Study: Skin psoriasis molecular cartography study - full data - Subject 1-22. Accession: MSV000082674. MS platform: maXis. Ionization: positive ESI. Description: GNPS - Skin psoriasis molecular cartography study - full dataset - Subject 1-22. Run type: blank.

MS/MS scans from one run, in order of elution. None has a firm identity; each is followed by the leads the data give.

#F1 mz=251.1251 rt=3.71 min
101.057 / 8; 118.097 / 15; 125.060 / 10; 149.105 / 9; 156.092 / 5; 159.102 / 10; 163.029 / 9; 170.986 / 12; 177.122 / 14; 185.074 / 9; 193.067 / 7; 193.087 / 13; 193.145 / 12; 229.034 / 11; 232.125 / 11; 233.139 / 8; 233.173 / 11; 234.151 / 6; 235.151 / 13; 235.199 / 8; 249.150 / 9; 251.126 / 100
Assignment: Low-mass fragments fit 125.060 C7H9O2+, 118.097 C4H12N3O+.

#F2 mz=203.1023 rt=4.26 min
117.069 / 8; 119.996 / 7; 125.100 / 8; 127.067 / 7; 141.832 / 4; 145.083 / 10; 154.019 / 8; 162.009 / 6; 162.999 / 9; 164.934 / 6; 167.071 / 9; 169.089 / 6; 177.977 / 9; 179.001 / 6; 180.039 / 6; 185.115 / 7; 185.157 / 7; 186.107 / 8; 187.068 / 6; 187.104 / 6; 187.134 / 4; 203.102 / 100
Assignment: Best ion formula, uncertain: C11H16NaO2+. This ion alone may not settle the call.

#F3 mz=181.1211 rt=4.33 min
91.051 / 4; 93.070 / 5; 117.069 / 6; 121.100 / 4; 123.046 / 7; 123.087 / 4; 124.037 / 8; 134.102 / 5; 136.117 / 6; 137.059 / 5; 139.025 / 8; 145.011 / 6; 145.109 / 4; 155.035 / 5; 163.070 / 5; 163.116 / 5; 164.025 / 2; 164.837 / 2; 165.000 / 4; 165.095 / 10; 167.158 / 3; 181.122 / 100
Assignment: The ion is C11H17O2+. This scan alone may not settle the call.

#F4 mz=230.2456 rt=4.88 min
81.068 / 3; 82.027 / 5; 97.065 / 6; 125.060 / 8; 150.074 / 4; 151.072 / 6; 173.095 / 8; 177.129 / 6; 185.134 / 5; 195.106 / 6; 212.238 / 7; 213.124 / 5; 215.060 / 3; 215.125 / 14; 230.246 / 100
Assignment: Best ion formula, uncertain: C14H32NO+. This scan alone may not settle the call.

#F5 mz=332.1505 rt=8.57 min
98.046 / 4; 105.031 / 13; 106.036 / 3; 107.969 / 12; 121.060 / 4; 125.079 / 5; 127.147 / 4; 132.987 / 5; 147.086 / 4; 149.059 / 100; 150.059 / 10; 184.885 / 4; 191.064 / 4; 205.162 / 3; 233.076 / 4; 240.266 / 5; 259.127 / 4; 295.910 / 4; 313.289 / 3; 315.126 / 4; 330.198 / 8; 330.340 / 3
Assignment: Best ion formula, uncertain: C18H22NO5+. This scan alone may not settle the call.
Peak assignments: 149.059 C9H9O2+
